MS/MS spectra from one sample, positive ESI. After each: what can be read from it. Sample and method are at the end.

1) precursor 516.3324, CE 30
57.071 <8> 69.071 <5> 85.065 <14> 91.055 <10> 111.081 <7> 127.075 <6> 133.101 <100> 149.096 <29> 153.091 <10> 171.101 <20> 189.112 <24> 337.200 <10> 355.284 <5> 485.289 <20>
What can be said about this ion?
Ion C30H46NO6+, likely [M+NH4]+ of C30H42O6; structure open. (p = 0.75).
Annotated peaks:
- 189.112 C9H17O4+
- 171.101 C9H15O3+
- 153.091 C9H13O2+
- 149.096 C10H13O+
- 133.101 C10H13+
- 127.075 C7H11O2+
- 111.081 C7H11O+
- 91.055 C7H7+
- 85.065 C5H9O+
- 69.071 C5H9+
- 57.071 C4H9+

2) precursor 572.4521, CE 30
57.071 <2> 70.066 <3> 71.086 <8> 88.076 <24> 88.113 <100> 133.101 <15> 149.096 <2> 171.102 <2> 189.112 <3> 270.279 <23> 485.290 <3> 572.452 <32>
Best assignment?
Ranked ion formulas (unconfirmed): C32H62NO7+ (score 0.90, explains 74%). Assuming C32H62NO7+: assigned ions: 133.101 C10H13+, 88.113 C5H14N+, 88.076 C4H10NO+, 71.086 C5H11+.

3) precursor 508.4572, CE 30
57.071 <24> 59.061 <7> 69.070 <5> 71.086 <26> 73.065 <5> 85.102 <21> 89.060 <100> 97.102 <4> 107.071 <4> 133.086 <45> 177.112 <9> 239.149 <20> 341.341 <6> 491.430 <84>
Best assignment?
[M+NH4]+ of C28H58O6; a weak lead is 2-[2-[2-[2-(2-octadecoxyethoxy)ethoxy]ethoxy]ethoxy]ethanol, CCCCCCCCCCCCCCCCCCOCCOCCOCCOCCOCCO or something close to it. Likely class: Organooxygen compounds. (p = 0.57).
Annotated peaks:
- 97.102 C7H13+
- 85.102 C6H13+
- 73.065 C4H9O+
- 71.086 C5H11+
- 69.070 C5H9+
- 57.071 C4H9+
Structure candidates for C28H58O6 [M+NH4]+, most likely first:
- 2-[2-[2-[2-(2-octadecoxyethoxy)ethoxy]ethoxy]ethoxy]ethanol, CCCCCCCCCCCCCCCCCCOCCOCCOCCOCCOCCO (0.57)
- other (0.43)

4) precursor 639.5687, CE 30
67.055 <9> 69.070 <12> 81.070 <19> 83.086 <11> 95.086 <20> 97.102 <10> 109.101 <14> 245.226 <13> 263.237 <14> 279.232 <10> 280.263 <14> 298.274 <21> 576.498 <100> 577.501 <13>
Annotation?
By mass alone: 109.101 C8H13+, 97.102 C7H13+, 95.086 C7H11+, 83.086 C6H11+, 81.070 C6H9+, 69.070 C5H9+, 67.055 C5H7+.

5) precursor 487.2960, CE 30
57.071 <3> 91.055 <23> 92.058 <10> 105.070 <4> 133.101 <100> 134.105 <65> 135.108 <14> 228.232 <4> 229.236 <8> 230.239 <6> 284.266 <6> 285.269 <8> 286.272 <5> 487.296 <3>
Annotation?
By mass alone: 133.101 C10H13+, 91.055 C7H7+.

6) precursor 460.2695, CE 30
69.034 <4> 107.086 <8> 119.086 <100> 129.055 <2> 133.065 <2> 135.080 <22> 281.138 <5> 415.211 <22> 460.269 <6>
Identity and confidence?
By mass alone: 135.080 C9H11O+, 119.086 C9H11+, 107.086 C8H11+.

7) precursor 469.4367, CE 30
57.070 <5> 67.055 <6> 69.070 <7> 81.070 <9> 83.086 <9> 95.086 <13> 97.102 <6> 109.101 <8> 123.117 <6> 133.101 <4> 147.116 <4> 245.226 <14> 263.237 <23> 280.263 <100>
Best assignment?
Ion formula probably C28H57N2O3+.

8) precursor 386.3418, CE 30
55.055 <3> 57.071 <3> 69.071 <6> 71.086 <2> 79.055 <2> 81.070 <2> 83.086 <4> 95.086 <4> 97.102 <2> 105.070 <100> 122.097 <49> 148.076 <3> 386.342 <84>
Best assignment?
A weak lead: FA 18:1 amide of phenethylamine, C26H43NO, [M+H]+. (p = 0.54).
Annotated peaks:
- 386.342 C26H44NO+ precursor
- 122.097 C8H12N+
- 105.070 C8H9+
- 69.071 C5H9+

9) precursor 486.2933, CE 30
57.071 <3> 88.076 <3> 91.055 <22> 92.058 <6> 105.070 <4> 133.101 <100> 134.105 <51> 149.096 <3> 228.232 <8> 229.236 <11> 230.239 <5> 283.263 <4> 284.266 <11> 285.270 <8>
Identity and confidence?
[M+H]+ of C29H40O6, probably CCCc1ccc(C2OC(C(O)CO)C3OC(c4ccc(CCC)cc4)OC(CCC)C3O2)cc1. The selected precursor is its M+1 isotope peak. (p = 0.73).

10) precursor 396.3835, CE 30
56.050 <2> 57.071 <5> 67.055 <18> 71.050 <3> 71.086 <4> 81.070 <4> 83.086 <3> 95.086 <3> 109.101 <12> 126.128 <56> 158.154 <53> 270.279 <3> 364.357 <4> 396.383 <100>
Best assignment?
Ion C25H50NO2+, likely [M+H]+ of C25H49NO2; structure open. (p = 0.74).
Annotated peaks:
- 396.383 C25H50NO2+ precursor
- 158.154 C9H20NO+
- 126.128 C8H16N+
- 109.101 C8H13+
- 95.086 C7H11+
- 83.086 C6H11+
- 81.070 C6H9+
- 71.086 C5H11+
- 71.050 C4H7O+
- 67.055 C5H7+
- 57.071 C4H9+
- 56.050 C3H6N+

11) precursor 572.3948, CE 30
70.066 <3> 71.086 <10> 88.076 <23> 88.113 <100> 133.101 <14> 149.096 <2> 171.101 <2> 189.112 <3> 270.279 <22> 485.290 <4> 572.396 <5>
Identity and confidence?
By mass alone: 133.101 C10H13+, 88.113 C5H14N+, 88.076 C4H10NO+, 71.086 C5H11+.

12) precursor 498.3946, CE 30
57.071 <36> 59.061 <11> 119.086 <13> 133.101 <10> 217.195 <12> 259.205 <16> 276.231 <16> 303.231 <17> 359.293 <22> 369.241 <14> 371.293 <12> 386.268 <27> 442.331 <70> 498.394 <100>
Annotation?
By mass alone: 133.101 C10H13+, 119.086 C9H11+, 59.061 C2H7N2+, 57.071 C4H9+.

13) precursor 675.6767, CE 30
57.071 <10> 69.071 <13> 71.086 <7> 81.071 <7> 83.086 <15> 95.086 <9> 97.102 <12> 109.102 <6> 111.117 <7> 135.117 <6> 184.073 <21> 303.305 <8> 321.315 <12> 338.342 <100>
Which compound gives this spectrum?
Ion formula probably C44H87N2O2+.

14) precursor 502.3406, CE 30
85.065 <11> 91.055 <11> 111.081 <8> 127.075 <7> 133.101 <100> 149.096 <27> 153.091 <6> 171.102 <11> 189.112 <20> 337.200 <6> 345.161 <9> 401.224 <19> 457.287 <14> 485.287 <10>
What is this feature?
By mass alone: 133.101 C10H13+, 127.075 C7H11O2+, 111.081 C7H11O+, 91.055 C7H7+, 85.065 C5H9O+.

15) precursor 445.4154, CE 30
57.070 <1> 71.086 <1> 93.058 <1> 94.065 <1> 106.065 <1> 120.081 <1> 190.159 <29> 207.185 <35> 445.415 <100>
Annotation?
Ion formula probably C29H53N2O+. (p = 0.73).
Annotated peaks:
- 445.415 C29H53N2O+ precursor
- 207.185 C13H23N2+
- 190.159 C13H20N+
- 106.065 C7H8N+
- 57.070 C4H9+

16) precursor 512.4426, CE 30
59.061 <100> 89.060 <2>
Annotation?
By mass alone: 59.061 C2H7N2+. Ranked ion formulas (unconfirmed): C29H58N3O4+ (score 0.58, explains 78%). The first would be C29H57N3O4 as [M+H]+.

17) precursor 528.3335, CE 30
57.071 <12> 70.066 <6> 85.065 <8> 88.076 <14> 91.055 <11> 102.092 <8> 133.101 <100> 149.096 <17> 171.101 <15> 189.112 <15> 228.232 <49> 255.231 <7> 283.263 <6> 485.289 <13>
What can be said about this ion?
Ion formula probably C31H46NO6+. (p = 0.58).
Annotated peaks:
- 283.263 C18H35O2+
- 171.101 C9H15O3+
- 149.096 C10H13O+
- 133.101 C10H13+
- 91.055 C7H7+
- 85.065 C5H9O+
- 57.071 C4H9+

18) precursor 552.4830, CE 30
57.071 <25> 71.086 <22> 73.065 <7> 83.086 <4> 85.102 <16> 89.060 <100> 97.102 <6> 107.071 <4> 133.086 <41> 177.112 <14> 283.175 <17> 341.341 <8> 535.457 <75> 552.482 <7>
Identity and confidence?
[M+NH4]+ of C30H62O7; a weak lead is CCCCCCCCCCCCCCCCCCOCCOCCOCCOCCOCCOCCO or something close to it. Likely class: Organooxygen compounds. (p = 0.65).
Annotated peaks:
- 552.482 C30H66NO7+ precursor
- 107.071 C4H11O3+
- 97.102 C7H13+
- 85.102 C6H13+
- 73.065 C4H9O+
- 71.086 C5H11+
- 57.071 C4H9+
Structure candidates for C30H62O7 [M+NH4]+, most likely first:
- CCCCCCCCCCCCCCCCCCOCCOCCOCCOCCOCCOCCO (0.65)
- other (0.35)

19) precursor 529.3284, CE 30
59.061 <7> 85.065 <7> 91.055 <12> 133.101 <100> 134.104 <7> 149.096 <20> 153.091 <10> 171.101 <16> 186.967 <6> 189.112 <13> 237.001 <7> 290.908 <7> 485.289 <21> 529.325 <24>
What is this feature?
By mass alone: 133.101 C10H13+, 91.055 C7H7+, 85.065 C5H9O+, 59.061 C2H7N2+.

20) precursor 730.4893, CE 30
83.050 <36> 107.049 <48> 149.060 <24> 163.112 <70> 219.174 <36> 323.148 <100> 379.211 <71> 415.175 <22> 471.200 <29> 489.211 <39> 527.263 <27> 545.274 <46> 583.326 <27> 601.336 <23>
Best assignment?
Ion C42H68NO9+, likely [M+NH4]+ of C42H64O9; structure open.

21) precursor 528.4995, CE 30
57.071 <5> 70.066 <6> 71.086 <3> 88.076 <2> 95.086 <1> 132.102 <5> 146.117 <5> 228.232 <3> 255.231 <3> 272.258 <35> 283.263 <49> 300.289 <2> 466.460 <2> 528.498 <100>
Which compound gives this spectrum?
Ion formula probably C32H66NO4+. This spectrum alone may not be enough to confirm it.

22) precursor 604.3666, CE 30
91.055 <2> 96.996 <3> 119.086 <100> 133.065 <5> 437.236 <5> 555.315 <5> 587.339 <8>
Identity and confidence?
By mass alone: 133.065 C9H9O+, 119.086 C9H11+.

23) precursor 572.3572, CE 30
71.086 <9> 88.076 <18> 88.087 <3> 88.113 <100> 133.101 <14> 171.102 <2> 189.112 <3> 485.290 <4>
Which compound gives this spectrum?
By mass alone: 133.101 C10H13+, 88.113 C5H14N+, 88.076 C4H10NO+, 71.086 C5H11+.

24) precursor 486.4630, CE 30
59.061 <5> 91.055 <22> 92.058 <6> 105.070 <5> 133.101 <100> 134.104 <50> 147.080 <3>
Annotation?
By mass alone: 133.101 C10H13+, 105.070 C8H9+, 91.055 C7H7+, 59.061 C2H7N2+.

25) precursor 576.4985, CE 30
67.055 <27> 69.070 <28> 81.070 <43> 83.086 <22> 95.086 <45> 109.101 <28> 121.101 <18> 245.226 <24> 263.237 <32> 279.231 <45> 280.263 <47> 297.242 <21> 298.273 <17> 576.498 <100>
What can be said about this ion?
Ion formula probably C36H66NO4+. (p = 0.56).
Annotated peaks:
- 576.498 C36H66NO4+ precursor
- 121.101 C9H13+
- 109.101 C8H13+
- 95.086 C7H11+
- 83.086 C6H11+
- 81.070 C6H9+
- 69.070 C5H9+
- 67.055 C5H7+
Structure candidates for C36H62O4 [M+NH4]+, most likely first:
- CCCCCC=CCC=CCCCCCCCC(=O)OC(CCCCCCC=CCC=CCCCCC)C(=O)O (0.14)
- other (0.86)

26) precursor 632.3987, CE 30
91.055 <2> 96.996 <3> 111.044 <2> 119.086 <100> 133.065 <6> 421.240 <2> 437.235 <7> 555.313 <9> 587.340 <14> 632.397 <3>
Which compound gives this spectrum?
By mass alone: 133.065 C9H9O+, 119.086 C9H11+.

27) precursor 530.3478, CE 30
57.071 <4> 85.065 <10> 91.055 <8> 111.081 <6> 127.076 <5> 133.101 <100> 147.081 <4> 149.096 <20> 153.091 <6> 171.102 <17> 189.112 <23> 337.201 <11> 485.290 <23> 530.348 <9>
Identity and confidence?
Ion C31H48NO6+, likely [M+NH4]+ of C31H44O6; structure open. Likely class: Benzene and substituted derivatives. (p = 0.90).
Annotated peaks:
- 530.348 C31H48NO6+ precursor
- 189.112 C9H17O4+
- 171.102 C9H15O3+
- 153.091 C9H13O2+
- 149.096 C10H13O+
- 133.101 C10H13+
- 127.076 C7H11O2+
- 111.081 C7H11O+
- 91.055 C7H7+
- 85.065 C5H9O+
- 57.071 C4H9+

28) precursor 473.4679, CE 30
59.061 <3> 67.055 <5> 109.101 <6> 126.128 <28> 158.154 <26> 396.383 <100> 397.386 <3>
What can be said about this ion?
By mass alone: 126.128 C8H16N+, 109.101 C8H13+.

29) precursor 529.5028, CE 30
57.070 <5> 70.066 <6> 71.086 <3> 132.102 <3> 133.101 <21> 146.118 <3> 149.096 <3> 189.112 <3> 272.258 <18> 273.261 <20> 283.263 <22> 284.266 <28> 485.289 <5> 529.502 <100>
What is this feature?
By mass alone: 133.101 C10H13+, 132.102 C6H14NO2+, 71.086 C5H11+, 70.066 C4H8N+, 57.070 C4H9+.
